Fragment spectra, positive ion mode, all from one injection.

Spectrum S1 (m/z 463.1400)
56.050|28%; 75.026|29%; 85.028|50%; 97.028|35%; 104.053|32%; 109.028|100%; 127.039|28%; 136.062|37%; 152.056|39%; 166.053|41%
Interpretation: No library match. Candidate ion formulas, none certain: C15H31N2O10S2+, score 0.09. By mass alone: 136.062 C5H6N5+, 127.039 C6H7O3+, 109.028 C6H5O2+, 97.028 C5H5O2+, 85.028 C4H5O2+, 56.050 C3H6N+. RT 4.5 min.

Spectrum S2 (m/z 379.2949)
67.054|12% "C5H7+"; 72.081|51% "C4H10N+"; 81.070|13% "C6H9+"; 95.085|18% "C7H11+"; 153.052|19%; 303.193|25%; 335.218|39%; 361.285|18% "C22H37N2O2+ (H2O lost)"; 362.269|17% "C22H36NO3+ (NH3 lost)"; 379.296|100% "precursor"
Interpretation: Best ion formula, uncertain: C22H39N2O3+. RT 4.5 min.

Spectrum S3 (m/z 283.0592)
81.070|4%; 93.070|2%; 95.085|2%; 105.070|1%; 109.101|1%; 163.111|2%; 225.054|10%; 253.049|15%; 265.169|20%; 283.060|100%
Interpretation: Ion C16H11O5+, likely [M+H]+ of C16H10O5; structure open. RT 4.5 min.

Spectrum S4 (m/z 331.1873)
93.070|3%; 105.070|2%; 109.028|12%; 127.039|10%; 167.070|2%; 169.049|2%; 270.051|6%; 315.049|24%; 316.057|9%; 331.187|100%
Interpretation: The ion is C18H28NaO4+. This ion alone may not settle the call. RT 4.5 min.

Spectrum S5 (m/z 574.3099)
70.065|9% "C4H8N+"; 84.044|3%; 86.096|32% "C5H12N+"; 104.107|100% "C5H14NO+"; 146.982|13% "C2H5NaO4P+"; 177.055|3%; 391.246|28% "C21H36NaO5+"; 515.237|38% "C23H41NaO9P+ (C3H9N lost)"; 516.241|6%; 574.311|2% "precursor"
Interpretation: Tentatively the lipid LPC 18:2;O2 (C26H50NO9P, [M+Na]+). RT 4.5 min.

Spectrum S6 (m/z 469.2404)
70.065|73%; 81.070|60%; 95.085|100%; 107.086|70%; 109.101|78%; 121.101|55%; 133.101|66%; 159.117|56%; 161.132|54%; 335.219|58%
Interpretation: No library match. No confident formula. By mass alone: 161.132 C12H17+, 159.117 C12H15+, 133.101 C10H13+, 121.101 C9H13+, 109.101 C8H13+, 107.086 C8H11+, 95.085 C7H11+, 81.070 C6H9+, 70.065 C4H8N+. RT 4.5 min.

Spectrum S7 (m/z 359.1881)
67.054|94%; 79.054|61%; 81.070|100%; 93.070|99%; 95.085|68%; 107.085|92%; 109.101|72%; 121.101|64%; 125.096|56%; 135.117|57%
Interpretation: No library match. Candidate ion formulas, none certain: C18H31O5S+, score 0.42; C21H28ClN2O+, score 0.14. By mass alone: 135.117 C10H15+, 125.096 C8H13O+, 121.101 C9H13+, 109.101 C8H13+, 107.085 C8H11+, 95.085 C7H11+, 93.070 C7H9+, 81.070 C6H9+, 79.054 C6H7+, 67.054 C5H7+. RT 4.5 min.

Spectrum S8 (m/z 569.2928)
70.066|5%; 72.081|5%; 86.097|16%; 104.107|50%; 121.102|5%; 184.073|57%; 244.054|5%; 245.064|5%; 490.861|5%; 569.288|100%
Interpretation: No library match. No confident formula. By mass alone: 104.107 C5H14NO+, 86.097 C5H12N+, 72.081 C4H10N+, 70.066 C4H8N+. RT 4.5 min.

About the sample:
Source given for the study: C57BL/6N
MS platform: Q Exactive
Preparation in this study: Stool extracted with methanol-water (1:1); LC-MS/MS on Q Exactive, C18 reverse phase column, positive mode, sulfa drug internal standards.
Time: necropsy
Latitude and longitude as deposited: 42.06 N, 87.67 W
Material: control food
Method: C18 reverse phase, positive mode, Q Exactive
Extract: methanol-water (1:1)
Study: ONR Primary - Stool
Accession: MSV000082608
